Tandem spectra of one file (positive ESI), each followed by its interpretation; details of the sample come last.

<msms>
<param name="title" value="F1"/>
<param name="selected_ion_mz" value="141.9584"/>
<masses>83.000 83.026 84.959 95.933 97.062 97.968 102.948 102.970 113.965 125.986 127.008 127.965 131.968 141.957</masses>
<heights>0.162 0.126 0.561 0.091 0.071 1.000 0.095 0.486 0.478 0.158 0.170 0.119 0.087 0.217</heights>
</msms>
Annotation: Reads as inorganic or metal-containing ion. (p = 0.80). RT = 135 s

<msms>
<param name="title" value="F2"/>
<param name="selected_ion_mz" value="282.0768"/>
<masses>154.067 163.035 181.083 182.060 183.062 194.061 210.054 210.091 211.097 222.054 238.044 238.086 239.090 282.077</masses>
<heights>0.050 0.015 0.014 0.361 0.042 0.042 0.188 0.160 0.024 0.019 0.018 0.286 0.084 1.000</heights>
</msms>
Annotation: Best ion formula, uncertain: C16H12NO4+. (p = 0.66). RT = 142 s.
Annotated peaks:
m/z 182.060 C12H8NO+ (C4H4O3 lost)
m/z 194.061 C13H8NO+ (C3H4O3 lost)
m/z 210.054 C13H8NO2+ (C3H4O2 lost)
m/z 210.091 C14H12NO+ (C2O3 lost)
m/z 222.054 C14H8NO2+ (C2H4O2 lost)
m/z 238.086 C15H12NO2+ (CO2 lost)
m/z 282.077 C16H12NO4+ (precursor)

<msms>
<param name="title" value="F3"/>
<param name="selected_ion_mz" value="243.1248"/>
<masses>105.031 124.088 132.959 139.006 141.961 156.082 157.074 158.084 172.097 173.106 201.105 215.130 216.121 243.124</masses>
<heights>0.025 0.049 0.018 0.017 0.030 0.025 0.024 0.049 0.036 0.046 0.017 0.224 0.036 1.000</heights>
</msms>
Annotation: Formula candidates: C13H15N4O+, score 0.22. Losses from the precursor: CO to 215.130. RT = 150 s

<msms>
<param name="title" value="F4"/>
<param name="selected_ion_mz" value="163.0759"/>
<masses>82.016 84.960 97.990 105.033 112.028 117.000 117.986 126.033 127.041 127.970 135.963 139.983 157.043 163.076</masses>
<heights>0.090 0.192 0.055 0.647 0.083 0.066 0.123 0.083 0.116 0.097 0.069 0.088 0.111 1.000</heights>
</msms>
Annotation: Best ion formula, uncertain: C10H11O2+. May be an in-source fragment. RT = 150 s

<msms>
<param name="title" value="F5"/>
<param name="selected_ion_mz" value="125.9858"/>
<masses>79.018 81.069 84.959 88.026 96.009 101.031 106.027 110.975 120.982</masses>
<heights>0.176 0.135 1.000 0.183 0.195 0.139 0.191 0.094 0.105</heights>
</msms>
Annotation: By mass alone: 79.018 C5H3O+. RT = 151 s

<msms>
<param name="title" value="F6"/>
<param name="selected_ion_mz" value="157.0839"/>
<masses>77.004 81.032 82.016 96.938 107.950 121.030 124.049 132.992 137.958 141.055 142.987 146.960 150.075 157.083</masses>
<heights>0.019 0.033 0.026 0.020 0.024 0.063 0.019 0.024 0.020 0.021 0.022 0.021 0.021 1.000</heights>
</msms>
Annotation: Best ion formula, uncertain: C6H14NaO3+. RT = 152 s

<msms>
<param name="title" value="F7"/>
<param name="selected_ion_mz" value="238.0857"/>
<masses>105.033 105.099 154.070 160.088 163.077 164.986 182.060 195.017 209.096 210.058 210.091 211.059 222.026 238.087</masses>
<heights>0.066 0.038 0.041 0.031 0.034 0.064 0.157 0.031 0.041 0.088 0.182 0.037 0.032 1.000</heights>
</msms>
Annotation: Best ion formula, uncertain: C15H12NO2+. RT = 153 s

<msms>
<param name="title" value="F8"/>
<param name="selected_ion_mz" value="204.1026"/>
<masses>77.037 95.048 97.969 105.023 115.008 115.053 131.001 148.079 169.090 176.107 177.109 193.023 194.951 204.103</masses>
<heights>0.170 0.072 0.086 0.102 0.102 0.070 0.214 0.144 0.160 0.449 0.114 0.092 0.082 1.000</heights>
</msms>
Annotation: Best ion formula, uncertain: C12H14NO2+. RT = 155 s

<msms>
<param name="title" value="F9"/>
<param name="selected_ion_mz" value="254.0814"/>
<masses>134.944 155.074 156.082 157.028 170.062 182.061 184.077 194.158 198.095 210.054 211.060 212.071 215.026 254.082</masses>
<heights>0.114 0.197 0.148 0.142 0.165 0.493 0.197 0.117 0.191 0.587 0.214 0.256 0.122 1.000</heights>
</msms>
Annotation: Likely formula C15H11NO3 ([M+H]+, ion C15H12NO3+). RT = 155 s

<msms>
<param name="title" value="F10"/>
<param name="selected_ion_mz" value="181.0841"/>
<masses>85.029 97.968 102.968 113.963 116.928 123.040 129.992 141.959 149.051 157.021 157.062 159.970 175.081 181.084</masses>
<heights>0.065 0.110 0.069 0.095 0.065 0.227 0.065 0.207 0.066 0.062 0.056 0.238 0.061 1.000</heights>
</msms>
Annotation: Best ion formula, uncertain: C8H14NaO3+. Another ion of the same compound would help confirm this. RT = 156 s

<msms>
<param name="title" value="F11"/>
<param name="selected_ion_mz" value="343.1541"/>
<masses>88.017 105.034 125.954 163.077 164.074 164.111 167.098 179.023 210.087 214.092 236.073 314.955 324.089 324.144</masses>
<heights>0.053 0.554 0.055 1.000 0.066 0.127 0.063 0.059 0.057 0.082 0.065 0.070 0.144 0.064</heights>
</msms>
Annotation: Ion formula C20H23O5+; adduct and structure open. RT = 157 s

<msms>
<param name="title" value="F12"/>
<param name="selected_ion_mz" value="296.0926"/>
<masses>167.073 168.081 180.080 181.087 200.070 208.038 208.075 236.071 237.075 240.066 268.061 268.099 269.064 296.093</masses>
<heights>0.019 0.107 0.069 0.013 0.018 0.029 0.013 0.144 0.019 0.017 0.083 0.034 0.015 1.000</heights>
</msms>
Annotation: Best ion formula, uncertain: C17H14NO4+. (p = 0.70). RT = 158 s.
Annotated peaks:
m/z 167.073 C12H9N+•
m/z 168.081 C12H10N+ (C5H4O4 lost)
m/z 180.080 C13H10N+ (C4H4O4 lost)
m/z 200.070 C12H10NO2+ (C5H4O2 lost)
m/z 208.075 C14H10NO+ (C3H4O3 lost)
m/z 236.071 C15H10NO2+ (C2H4O2 lost)
m/z 240.066 C14H10NO3+ (C3H4O lost)
m/z 268.061 C15H10NO4+ (C2H4 lost)
m/z 268.099 C16H14NO3+ (CO lost)
m/z 296.093 C17H14NO4+ (precursor)

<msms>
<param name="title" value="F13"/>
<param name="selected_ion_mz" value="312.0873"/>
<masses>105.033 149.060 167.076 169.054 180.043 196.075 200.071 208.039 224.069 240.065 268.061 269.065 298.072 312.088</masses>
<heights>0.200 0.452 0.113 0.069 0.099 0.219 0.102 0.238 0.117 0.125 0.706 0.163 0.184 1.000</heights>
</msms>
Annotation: Best ion formula, uncertain: C17H14NO5+. (p = 0.51). RT = 158 s.
Annotated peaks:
m/z 105.033 C7H5O+
m/z 149.060 C9H9O2+ (C8H5NO3 lost)
m/z 196.075 C13H10NO+ (C4H4O4 lost)
m/z 200.071 C12H10NO2+ (C5H4O3 lost)
m/z 224.069 C14H10NO2+ (C3H4O3 lost)
m/z 240.065 C14H10NO3+ (C3H4O2 lost)
m/z 268.061 C15H10NO4+ (C2H4O lost)
m/z 298.072 C16H12NO5+ (CH2 lost)
m/z 312.088 C17H14NO5+ (precursor)

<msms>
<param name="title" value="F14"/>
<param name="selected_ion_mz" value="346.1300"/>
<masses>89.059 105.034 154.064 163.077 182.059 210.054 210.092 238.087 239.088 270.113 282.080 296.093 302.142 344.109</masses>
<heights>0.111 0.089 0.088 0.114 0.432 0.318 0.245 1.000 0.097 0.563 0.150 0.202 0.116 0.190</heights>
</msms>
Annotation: Likely formula C18H19NO6 ([M+H]+, ion C18H20NO6+). (p = 0.89). RT = 159 s.
Annotated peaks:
m/z 89.059 C4H9O2+
m/z 105.034 C7H5O+
m/z 210.054 C13H8NO2+ (C5H12O4 lost)
m/z 210.092 C14H12NO+ (C4H8O5 lost)
m/z 238.087 C15H12NO2+ (C3H8O4 lost)
m/z 270.113 C16H16NO3+ (C2H4O3 lost)
m/z 296.093 C17H14NO4+ (CH6O2 lost)

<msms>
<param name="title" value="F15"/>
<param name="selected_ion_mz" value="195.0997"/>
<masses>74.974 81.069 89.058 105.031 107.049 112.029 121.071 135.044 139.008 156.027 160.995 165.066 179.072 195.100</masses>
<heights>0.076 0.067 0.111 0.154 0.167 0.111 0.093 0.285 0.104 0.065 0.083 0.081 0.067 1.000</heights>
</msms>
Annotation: Best ion formula, uncertain: C9H16NaO3+. This scan alone may not settle the call. RT = 160 s

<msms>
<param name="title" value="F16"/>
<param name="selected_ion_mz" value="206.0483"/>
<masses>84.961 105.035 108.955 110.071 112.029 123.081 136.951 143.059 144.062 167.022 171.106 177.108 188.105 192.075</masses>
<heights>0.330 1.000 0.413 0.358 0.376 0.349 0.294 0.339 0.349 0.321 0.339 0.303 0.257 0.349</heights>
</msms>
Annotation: Unknown. RT = 160 s

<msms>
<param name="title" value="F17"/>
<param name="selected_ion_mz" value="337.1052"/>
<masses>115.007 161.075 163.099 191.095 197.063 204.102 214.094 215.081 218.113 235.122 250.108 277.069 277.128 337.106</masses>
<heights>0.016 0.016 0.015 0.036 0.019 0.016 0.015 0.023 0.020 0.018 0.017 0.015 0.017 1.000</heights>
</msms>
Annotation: Ion formula C18H18NaO5+; adduct and structure open. Another ion of the same compound would help confirm this. RT = 161 s

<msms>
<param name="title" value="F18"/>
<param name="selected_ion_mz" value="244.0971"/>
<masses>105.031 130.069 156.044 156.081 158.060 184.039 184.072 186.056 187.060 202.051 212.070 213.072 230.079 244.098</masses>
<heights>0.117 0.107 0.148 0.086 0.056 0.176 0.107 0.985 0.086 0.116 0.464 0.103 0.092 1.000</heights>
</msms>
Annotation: Losses from the precursor: CH4O to 212.070. By mass alone: 156.081 C11H10N+. RT = 161 s

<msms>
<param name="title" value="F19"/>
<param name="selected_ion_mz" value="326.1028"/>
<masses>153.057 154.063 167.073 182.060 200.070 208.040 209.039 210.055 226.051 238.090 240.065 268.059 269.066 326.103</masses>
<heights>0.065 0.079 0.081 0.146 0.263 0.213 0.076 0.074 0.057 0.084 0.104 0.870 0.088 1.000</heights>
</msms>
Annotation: Best ion formula, uncertain: C18H16NO5+. (p = 0.75). RT = 163 s.
Annotated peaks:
m/z 182.060 C12H8NO+ (C6H8O4 lost)
m/z 200.070 C12H10NO2+ (C6H6O3 lost)
m/z 210.055 C13H8NO2+ (C5H8O3 lost)
m/z 240.065 C14H10NO3+ (C4H6O2 lost)
m/z 268.059 C15H10NO4+ (C3H6O lost)
m/z 269.066 C15H11NO4+•
m/z 326.103 C18H16NO5+ (precursor)

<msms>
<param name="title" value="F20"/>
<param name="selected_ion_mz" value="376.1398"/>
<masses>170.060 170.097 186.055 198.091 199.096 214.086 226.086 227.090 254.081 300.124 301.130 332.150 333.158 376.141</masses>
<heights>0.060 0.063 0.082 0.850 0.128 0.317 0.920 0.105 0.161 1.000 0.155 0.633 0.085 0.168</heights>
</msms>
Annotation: Likely formula C19H21NO7 ([M+H]+, ion C19H22NO7+). (p = 0.88). RT = 165 s.
Annotated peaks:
m/z 170.060 C11H8NO+
m/z 170.097 C12H12N+
m/z 186.055 C11H8NO2+ (C8H14O5 lost)
m/z 198.091 C13H12NO+ (C6H10O6 lost)
m/z 214.086 C13H12NO2+ (C6H10O5 lost)
m/z 226.086 C14H12NO2+ (C5H10O5 lost)
m/z 254.081 C15H12NO3+ (C4H10O4 lost)
m/z 300.124 C17H18NO4+ (C2H4O3 lost)
m/z 332.150 C18H22NO5+ (CO2 lost)
m/z 376.141 C19H22NO7+ (precursor)

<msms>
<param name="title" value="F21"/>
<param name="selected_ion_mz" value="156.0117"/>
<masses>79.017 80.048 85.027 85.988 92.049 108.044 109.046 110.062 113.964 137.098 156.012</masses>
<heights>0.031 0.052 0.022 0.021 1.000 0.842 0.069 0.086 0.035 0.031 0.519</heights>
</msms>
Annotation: [M+H-H2O]+ of C6H7NO3S, probably Sulfanilic acid, Nc1ccc(S(=O)(=O)O)cc1. (p = 0.85). RT = 167 s.
Candidates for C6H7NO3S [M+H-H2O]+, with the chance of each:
Sulfanilic acid, Nc1ccc(S(=O)(=O)O)cc1, p=0.85
not listed, p=0.15
Annotated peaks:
m/z 92.049 C6H6N+ (*c1ccc(N)cc1)
m/z 108.044 C6H6NO+ (OS lost)
m/z 156.012 C6H6NO2S+ (precursor)

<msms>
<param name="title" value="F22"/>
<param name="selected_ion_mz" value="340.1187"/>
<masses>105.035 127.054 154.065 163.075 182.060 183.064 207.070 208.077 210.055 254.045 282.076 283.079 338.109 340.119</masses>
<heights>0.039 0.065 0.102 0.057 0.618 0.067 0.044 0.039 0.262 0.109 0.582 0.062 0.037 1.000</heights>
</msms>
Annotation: Best ion formula, uncertain: C19H18NO5+. (p = 0.73). RT = 169 s.
Annotated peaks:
m/z 127.054 C10H7+
m/z 154.065 C11H8N+ (C8H10O5 lost)
m/z 163.075 C10H11O2+ (C9H7NO3 lost)
m/z 182.060 C12H8NO+ (C7H10O4 lost)
m/z 208.077 C14H10NO+ (C5H8O4 lost)
m/z 210.055 C13H8NO2+ (C6H10O3 lost)
m/z 254.045 C14H8NO4+ (C5H10O lost)
m/z 282.076 C16H12NO4+ (C3H6O lost)
m/z 340.119 C19H18NO5+ (precursor)

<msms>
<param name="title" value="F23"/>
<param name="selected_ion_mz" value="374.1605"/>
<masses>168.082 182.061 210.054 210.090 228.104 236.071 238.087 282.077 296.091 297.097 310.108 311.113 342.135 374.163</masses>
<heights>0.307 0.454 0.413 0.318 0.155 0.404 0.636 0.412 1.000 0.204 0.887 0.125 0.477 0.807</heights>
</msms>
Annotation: Losses from the precursor: CH4O to 342.135, C6H10O4 to 228.104. By mass alone: 168.082 C12H10N+. RT = 171 s

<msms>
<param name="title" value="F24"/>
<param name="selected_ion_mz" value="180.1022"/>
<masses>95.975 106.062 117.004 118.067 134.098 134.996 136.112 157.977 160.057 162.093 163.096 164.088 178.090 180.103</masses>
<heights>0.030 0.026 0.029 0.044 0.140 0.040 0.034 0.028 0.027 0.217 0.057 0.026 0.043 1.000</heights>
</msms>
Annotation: Losses from the precursor: CO2 to 136.112. By mass alone: 136.112 C9H14N+. RT = 174 s

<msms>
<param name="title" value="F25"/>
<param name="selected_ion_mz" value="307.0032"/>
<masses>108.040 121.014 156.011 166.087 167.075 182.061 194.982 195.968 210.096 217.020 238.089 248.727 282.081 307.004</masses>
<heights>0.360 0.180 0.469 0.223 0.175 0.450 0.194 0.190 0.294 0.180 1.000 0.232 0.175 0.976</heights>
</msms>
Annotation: Ion formula C10H9ClN4NaO2S+; adduct and structure open. Another ion of the same compound would help confirm this. Much of the strong signal is not assigned to this ion. RT = 175 s

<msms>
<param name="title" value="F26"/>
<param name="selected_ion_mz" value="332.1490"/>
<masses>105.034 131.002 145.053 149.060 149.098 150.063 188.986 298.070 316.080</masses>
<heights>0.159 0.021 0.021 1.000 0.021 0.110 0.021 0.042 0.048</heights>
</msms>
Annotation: Ion formula C18H22NO5+; adduct and structure open. This scan alone may not settle the call. (p = 0.91). RT = 180 s.
Annotated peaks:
m/z 105.034 C7H5O+
m/z 149.060 C9H9O2+ (C9H13NO3 lost)

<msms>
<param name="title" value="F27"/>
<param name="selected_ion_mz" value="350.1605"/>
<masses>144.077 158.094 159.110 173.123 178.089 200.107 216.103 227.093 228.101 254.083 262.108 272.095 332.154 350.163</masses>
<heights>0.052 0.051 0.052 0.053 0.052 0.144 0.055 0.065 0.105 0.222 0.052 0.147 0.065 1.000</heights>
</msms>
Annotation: Formula candidates: C10H30N3O6P2+, score 0.20. RT = 182 s

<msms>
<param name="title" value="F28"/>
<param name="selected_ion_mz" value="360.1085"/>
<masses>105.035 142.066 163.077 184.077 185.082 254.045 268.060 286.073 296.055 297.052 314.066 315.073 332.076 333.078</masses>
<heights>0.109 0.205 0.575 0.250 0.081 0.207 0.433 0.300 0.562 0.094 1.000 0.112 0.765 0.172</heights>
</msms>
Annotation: Losses from the precursor: C2H4 to 332.076, C2H6O to 314.066, C6H8O6 to 184.077. By mass alone: 142.066 C10H8N+. RT = 185 s

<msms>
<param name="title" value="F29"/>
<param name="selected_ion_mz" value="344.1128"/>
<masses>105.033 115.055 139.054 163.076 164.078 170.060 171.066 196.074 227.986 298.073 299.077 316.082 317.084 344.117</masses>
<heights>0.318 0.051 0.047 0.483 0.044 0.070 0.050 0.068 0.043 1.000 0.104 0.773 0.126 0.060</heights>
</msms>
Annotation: Likely formula C18H17NO6 ([M+H]+, ion C18H18NO6+). This scan alone may not settle the call. (p = 0.72). RT = 190 s.
Candidates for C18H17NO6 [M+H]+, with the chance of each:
CCOC(=O)C1=C(N)Oc2c(oc(CO)cc2=O)C1c1ccccc1, p=0.14
not listed, p=0.86
Annotated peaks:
m/z 105.033 C7H5O+
m/z 115.055 C9H7+
m/z 139.054 C11H7+
m/z 163.076 C10H11O2+ (C8H7NO4 lost)
m/z 170.060 C11H8NO+ (C7H10O5 lost)
m/z 171.066 C8H11O4+ (C10H7NO2 lost)
m/z 316.082 C16H14NO6+ (C2H4 lost)

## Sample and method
Instrument: maXis
Preparation in this study: Stool extracted with ethanol/methanol, diluted 2x, injected in 50% MeOH. Bruker maXis Impact, C18 reversed-phase UHPLC, positive-mode LC-MS/MS.
Run type: pooled QC
Project: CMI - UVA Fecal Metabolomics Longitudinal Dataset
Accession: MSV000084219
